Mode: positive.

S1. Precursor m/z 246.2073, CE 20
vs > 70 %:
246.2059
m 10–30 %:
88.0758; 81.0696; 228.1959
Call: C13H28NO3+; most likely C13H27NO3 as [M+H]+. No structure assigned. (p = 0.74). Retention 761 s.
Fragment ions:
- 246.2059: C13H28NO3+ precursor
- 228.1959: C13H26NO2+ (H2O lost)
- 88.0758: C4H10NO+
- 81.0696: C6H9+

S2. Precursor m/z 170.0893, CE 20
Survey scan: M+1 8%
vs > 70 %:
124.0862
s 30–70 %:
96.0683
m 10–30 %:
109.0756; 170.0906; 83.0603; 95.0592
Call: [M+H]+ of C7H11N3O2, probably 1-Methyl-L-histidine, Cn1cnc(CC(N)C(=O)O)c1. Likely class: Carboxylic acids and derivatives. (p = 0.73). Retention 721 s.
Chance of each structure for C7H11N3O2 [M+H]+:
- 1-Methyl-L-histidine, Cn1cnc(CC(N)C(=O)O)c1 73%
- 3-methylhistidine, Cn1cncc1CC(N)C(=O)O 4%
- 2-amino-3-(2-methyl-1H-imidazol-5-yl)propanoic acid, Cc1ncc(CC(N)C(=O)O)[nH]1 3%
- not listed 20%
Fragment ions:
- 170.0906: C7H12N3O2+ precursor
- 124.0862: C6H10N3+ (CH2O2 lost)
- 109.0756: C6H9N2+ (CH3NO2 lost)
- 95.0592: C5H7N2+ from *Cc1cn(C)cn1
- 83.0603: C4H7N2+ from *c1cn(C)cn1

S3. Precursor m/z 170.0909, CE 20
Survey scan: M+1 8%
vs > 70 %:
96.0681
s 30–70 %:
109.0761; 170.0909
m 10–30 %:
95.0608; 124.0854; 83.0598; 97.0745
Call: C7H12N3O2+; most likely C7H11N3O2 as [M+H]+. No structure assigned. (p = 0.90). Retention 793 s.
Chance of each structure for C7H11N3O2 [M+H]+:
- 1-Methyl-L-histidine, Cn1cnc(CC(N)C(=O)O)c1 30%
- 3-methylhistidine, Cn1cncc1CC(N)C(=O)O 12%
- not listed 58%
Fragment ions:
- 170.0909: C7H12N3O2+ precursor
- 124.0854: C6H10N3+ (CH2O2 lost)
- 109.0761: C6H9N2+ (CH3NO2 lost)
- 97.0745: C5H9N2+ (C2H3NO2 lost)
- 95.0608: C5H7N2+ (C2H5NO2 lost)
- 83.0598: C4H7N2+ (C3H5NO2 lost)

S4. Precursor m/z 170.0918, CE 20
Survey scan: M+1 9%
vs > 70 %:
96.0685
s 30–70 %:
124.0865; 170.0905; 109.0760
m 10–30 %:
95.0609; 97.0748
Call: Tentatively 3-methylhistidine, Cn1cncc1CC(N)C(=O)O (C7H11N3O2, [M+H]+). This scan alone may not settle the call. (p = 0.70). Retention 753 s.
Chance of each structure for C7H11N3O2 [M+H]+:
- 3-methylhistidine, Cn1cncc1CC(N)C(=O)O 70%
- 1-Methyl-L-histidine, Cn1cnc(CC(N)C(=O)O)c1 4%
- not listed 26%
Fragment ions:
- 170.0905: C7H12N3O2+ precursor
- 124.0865: C6H10N3+ (CH2O2 lost)
- 109.0760: C6H9N2+ (CH3NO2 lost)
- 95.0609: C5H7N2+ (C2H5NO2 lost)

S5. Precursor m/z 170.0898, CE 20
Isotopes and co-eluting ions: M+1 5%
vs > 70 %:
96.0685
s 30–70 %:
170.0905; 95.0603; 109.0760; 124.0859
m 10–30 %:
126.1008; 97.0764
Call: C7H12N3O2+; most likely C7H11N3O2 as [M+H]+. No structure assigned. (p = 0.90). Retention 794 s.
Chance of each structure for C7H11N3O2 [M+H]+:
- 1-Methyl-L-histidine, Cn1cnc(CC(N)C(=O)O)c1 30%
- 3-methylhistidine, Cn1cncc1CC(N)C(=O)O 12%
- not listed 58%
Fragment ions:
- 170.0905: C7H12N3O2+ precursor
- 126.1008: C6H12N3+ (CO2 lost)
- 124.0859: C6H10N3+ (CH2O2 lost)
- 109.0760: C6H9N2+ (CH3NO2 lost)
- 97.0764: C5H9N2+ (C2H3NO2 lost)
- 95.0603: C5H7N2+ (C2H5NO2 lost)

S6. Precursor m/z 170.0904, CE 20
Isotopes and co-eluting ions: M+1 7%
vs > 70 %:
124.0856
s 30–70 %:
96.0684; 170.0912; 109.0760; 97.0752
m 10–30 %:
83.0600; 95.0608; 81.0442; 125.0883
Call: Tentatively 3-methylhistidine, Cn1cncc1CC(N)C(=O)O (C7H11N3O2, [M+H]+). This scan alone may not settle the call. (p = 0.54). Retention 731 s.
Chance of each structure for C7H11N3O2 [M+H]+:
- 3-methylhistidine, Cn1cncc1CC(N)C(=O)O 54%
- 1-Methyl-L-histidine, Cn1cnc(CC(N)C(=O)O)c1 17%
- not listed 29%
Fragment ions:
- 170.0912: C7H12N3O2+ precursor
- 124.0856: C6H10N3+ (CH2O2 lost)
- 109.0760: C6H9N2+ (CH3NO2 lost)
- 97.0752: C5H9N2+ (C2H3NO2 lost)
- 95.0608: C5H7N2+ (C2H5NO2 lost)
- 83.0600: C4H7N2+ (C3H5NO2 lost)
- 81.0442: C4H5N2+ (C3H7NO2 lost)

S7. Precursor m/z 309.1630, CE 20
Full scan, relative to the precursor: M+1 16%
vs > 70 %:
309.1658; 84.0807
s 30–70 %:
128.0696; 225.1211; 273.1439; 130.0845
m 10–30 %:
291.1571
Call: Ion formula C12H25N2O7+; adduct and structure open. This scan alone may not settle the call. (p = 0.97). Retention 940 s.
Chance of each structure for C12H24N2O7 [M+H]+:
- fructosyl-lysine, NC(CCCCNCC(=O)C(O)C(O)C(O)CO)C(=O)O 27%
- not listed 73%
Fragment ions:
- 309.1658: C12H25N2O7+ precursor
- 291.1571: C12H23N2O6+ (H2O lost)
- 273.1439: C12H21N2O5+ (2 H2O lost)
- 225.1211: C11H17N2O3+ (CH8O4 lost)
- 130.0845: C6H12NO2+
- 128.0696: C6H10NO2+
- 84.0807: C5H10N+

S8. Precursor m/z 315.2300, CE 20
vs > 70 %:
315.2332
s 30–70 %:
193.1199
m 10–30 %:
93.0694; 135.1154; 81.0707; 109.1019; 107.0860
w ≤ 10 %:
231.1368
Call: C21H31O2+; most likely C21H30O2 as [M+H]+. No structure assigned. (p = 0.95). Retention 762 s.
Chance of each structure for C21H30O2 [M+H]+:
- delta9-Tetrahydrocannabinol, CCCCCc1cc(O)c2c(c1)OC(C)(C)C1CCC(C)=CC21 30%
- Cannabidiol, C=C(C)C1CCC(C)=CC1c1c(O)cc(CCCCC)cc1O 23%
- Abnormal cannabidiol, C=C(C)C1CCC(C)=CC1c1c(O)cc(O)cc1CCCCC 7%
- CCCCCc1cc(O)c2c(c1)OC1(C)CC=C(C(C)C)C2C1 4%
- CCCCCc1cc(O)cc2c1C1C=C(C)CCC1C(C)(C)O2 3%
- not listed 33%
Fragment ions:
- 315.2332: C21H31O2+ precursor
- 231.1368: C15H19O2+ (C6H12 lost)
- 193.1199: C12H17O2+
- 135.1154: C10H15+
- 109.1019: C8H13+
- 107.0860: C8H11+
- 93.0694: C7H9+
- 81.0707: C6H9+

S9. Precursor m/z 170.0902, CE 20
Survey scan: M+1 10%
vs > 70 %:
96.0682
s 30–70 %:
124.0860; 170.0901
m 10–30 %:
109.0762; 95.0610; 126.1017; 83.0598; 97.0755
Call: C7H12N3O2+; most likely C7H11N3O2 as [M+H]+. No structure assigned. (p = 0.90). Retention 778 s.
Chance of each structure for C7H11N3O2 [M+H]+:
- 1-Methyl-L-histidine, Cn1cnc(CC(N)C(=O)O)c1 30%
- 3-methylhistidine, Cn1cncc1CC(N)C(=O)O 12%
- not listed 58%
Fragment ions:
- 170.0901: C7H12N3O2+ precursor
- 126.1017: C6H12N3+ (CO2 lost)
- 124.0860: C6H10N3+ (CH2O2 lost)
- 109.0762: C6H9N2+ (CH3NO2 lost)
- 97.0755: C5H9N2+ (C2H3NO2 lost)
- 95.0610: C5H7N2+ (C2H5NO2 lost)
- 83.0598: C4H7N2+ (C3H5NO2 lost)

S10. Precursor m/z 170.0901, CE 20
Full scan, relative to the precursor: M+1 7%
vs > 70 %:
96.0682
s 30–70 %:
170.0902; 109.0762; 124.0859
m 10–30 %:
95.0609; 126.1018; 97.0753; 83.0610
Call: C7H12N3O2+; most likely C7H11N3O2 as [M+H]+. No structure assigned. (p = 0.90). Retention 780 s.
Chance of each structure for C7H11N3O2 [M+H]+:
- 1-Methyl-L-histidine, Cn1cnc(CC(N)C(=O)O)c1 30%
- 3-methylhistidine, Cn1cncc1CC(N)C(=O)O 12%
- not listed 58%
Fragment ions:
- 170.0902: C7H12N3O2+ precursor
- 126.1018: C6H12N3+ (CO2 lost)
- 124.0859: C6H10N3+ (CH2O2 lost)
- 109.0762: C6H9N2+ (CH3NO2 lost)
- 97.0753: C5H9N2+ (C2H3NO2 lost)
- 95.0609: C5H7N2+ (C2H5NO2 lost)
- 83.0610: C4H7N2+ (C3H5NO2 lost)

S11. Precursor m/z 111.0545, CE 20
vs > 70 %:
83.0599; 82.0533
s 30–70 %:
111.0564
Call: [M+H]+ of C5H6N2O, probably Imidazole-4-acetaldehyde, O=CCc1c[nH]cn1. (p = 0.81). Retention 811 s.
Chance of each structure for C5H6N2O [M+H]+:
- Imidazole-4-acetaldehyde, O=CCc1c[nH]cn1 81%
- not listed 19%
Fragment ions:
- 111.0564: C5H7N2O+ precursor
- 83.0599: C4H7N2+ (CO lost)

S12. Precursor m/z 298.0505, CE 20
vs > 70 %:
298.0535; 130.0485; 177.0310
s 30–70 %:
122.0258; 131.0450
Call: Likely Cystinylglycine, NC(CSSCC(N)C(=O)NCC(=O)O)C(=O)O or a close isomer (C8H15N3O5S2, [M+H]+). Likely class: Carboxylic acids and derivatives. This scan alone may not settle the call. (p = 0.75). Retention 737 s.
Chance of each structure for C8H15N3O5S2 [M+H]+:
- Cystinylglycine, NC(CSSCC(N)C(=O)NCC(=O)O)C(=O)O 75%
- NCC(=O)NC(CSSCC(N)C(=O)O)C(=O)O 8%
- not listed 17%
Fragment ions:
- 298.0535: C8H16N3O5S2+ precursor
- 177.0310: C5H9N2O3S+
- 131.0450: C4H7N2O3+
- 130.0485: C5H8NO3+
- 122.0258: C3H8NO2S+

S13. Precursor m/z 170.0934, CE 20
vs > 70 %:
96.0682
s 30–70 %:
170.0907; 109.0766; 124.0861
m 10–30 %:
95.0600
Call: C7H12N3O2+; most likely C7H11N3O2 as [M+H]+. No structure assigned. (p = 0.81). Retention 795 s.
Chance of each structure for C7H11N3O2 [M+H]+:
- 3-methylhistidine, Cn1cncc1CC(N)C(=O)O 18%
- 1-Methyl-L-histidine, Cn1cnc(CC(N)C(=O)O)c1 16%
- Ipronidazole, CC(C)c1ncc([N+](=O)[O-])n1C 5%
- not listed 61%
Fragment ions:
- 170.0907: C7H12N3O2+ precursor
- 124.0861: C6H10N3+ (CH2O2 lost)
- 109.0766: C6H9N2+ (CH3NO2 lost)
- 95.0600: C5H7N2+ (C2H5NO2 lost)

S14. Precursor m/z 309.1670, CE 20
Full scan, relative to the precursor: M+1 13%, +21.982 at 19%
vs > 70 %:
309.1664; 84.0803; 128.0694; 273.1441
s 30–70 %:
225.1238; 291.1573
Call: [M+H]+ of C12H24N2O7; a weak lead is fructosyl-lysine, NC(CCCCNCC(=O)C(O)C(O)C(O)CO)C(=O)O or something close to it. (p = 0.57). Retention 936 s.
Chance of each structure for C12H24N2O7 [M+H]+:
- fructosyl-lysine, NC(CCCCNCC(=O)C(O)C(O)C(O)CO)C(=O)O 38%
- NCCCCC(NCC1(O)OCC(O)C(O)C1O)C(=O)O 4%
- NC(CCCCNCC1(O)OCC(O)C(O)C1O)C(=O)O 3%
- not listed 55%
Fragment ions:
- 309.1664: C12H25N2O7+ precursor
- 291.1573: C12H23N2O6+ (H2O lost)
- 273.1441: C12H21N2O5+ (2 H2O lost)
- 225.1238: C11H17N2O3+ (CH8O4 lost)
- 128.0694: C6H10NO2+
- 84.0803: C5H10N+

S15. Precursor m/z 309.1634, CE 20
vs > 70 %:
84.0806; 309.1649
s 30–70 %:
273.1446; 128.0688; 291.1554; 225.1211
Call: Ion formula C12H25N2O7+; adduct and structure open. This scan alone may not settle the call. (p = 0.94). Retention 938 s.
Chance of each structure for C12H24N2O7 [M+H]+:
- fructosyl-lysine, NC(CCCCNCC(=O)C(O)C(O)C(O)CO)C(=O)O 25%
- not listed 75%
Fragment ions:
- 309.1649: C12H25N2O7+ precursor
- 291.1554: C12H23N2O6+ (H2O lost)
- 273.1446: C12H21N2O5+ (2 H2O lost)
- 225.1211: C11H17N2O3+ (CH8O4 lost)
- 128.0688: C6H10NO2+
- 84.0806: C5H10N+

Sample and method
Sample origin: Homo sapiens
Instrument: Bruker Impact II QqTOF
Preparation in this study: Serum extracted with methanol and methyl tert-butyl ether, polar phase reconstituted in acetonitrile/water; HILIC (SeQuant ZIC-pHILIC) LC-MS/MS on Bruker Impact II QqTOF, data-dependent acquisition, positive mode.
Study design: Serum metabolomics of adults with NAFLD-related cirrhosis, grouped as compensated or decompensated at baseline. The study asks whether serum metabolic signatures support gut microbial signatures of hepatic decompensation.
Clinical group: compensated NAFLD-related cirrhosis
Method: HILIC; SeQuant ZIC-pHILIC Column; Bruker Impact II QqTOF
Material: serum
Data set: Cirrhosis-related metabolomics study
Accession: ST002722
